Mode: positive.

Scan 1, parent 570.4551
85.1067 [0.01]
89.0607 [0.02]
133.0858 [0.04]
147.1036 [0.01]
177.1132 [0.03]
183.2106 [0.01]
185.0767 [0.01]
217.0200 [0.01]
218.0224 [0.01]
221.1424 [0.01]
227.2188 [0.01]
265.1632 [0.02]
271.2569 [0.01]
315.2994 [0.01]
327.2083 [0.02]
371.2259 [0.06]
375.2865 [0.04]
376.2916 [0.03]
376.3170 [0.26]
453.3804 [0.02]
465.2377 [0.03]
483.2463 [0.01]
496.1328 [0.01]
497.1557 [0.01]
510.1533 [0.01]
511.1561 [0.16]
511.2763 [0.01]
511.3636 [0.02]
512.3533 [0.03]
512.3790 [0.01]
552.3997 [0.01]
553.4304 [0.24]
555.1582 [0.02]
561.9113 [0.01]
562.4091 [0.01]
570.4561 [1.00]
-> Ion formula probably C29H64NO9+. The call may need more than this one scan. Retention time: 1.8 min.
Fragment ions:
  89.0607 = C4H9O2+
  133.0858 = C6H13O3+
  177.1132 = C8H17O4+
  265.1632 = C12H25O6+
  371.2259 = C16H35O9+ (loss of C13H29N)
  553.4304 = C29H61O9+ (loss of NH3)
  570.4561 = C29H64NO9+ precursor

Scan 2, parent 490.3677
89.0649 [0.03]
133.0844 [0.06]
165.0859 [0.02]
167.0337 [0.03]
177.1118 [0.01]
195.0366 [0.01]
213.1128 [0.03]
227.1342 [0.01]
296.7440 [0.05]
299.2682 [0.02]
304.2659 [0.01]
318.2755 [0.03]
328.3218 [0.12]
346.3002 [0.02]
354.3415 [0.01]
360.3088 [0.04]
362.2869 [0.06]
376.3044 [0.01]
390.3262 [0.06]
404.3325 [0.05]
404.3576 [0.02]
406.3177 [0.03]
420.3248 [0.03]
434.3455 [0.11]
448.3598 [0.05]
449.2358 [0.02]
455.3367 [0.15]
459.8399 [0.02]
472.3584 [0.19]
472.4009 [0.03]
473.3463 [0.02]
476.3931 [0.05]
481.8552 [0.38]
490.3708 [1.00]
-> Ion formula probably C24H53NNaO7+. This ion alone may not settle the call. Retention time: 1.7 min.

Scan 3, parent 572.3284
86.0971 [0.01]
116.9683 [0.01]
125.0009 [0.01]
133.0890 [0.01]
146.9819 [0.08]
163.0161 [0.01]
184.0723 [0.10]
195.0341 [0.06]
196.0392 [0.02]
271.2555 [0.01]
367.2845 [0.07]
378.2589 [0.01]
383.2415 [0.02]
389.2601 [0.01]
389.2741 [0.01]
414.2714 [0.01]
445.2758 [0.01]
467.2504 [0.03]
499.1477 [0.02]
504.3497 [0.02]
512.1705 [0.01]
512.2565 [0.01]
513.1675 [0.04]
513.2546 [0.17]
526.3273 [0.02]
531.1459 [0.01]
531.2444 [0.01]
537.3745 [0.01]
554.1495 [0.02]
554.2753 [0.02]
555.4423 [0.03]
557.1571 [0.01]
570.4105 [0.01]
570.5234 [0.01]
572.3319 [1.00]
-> Ion formula probably C27H52NNaO8P+. Retention time: 1.7 min.

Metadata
Organism or sample type: Homo sapiens
Sample: method: QTOF positive mode; material: white subcutaneous adipose tissue
Study: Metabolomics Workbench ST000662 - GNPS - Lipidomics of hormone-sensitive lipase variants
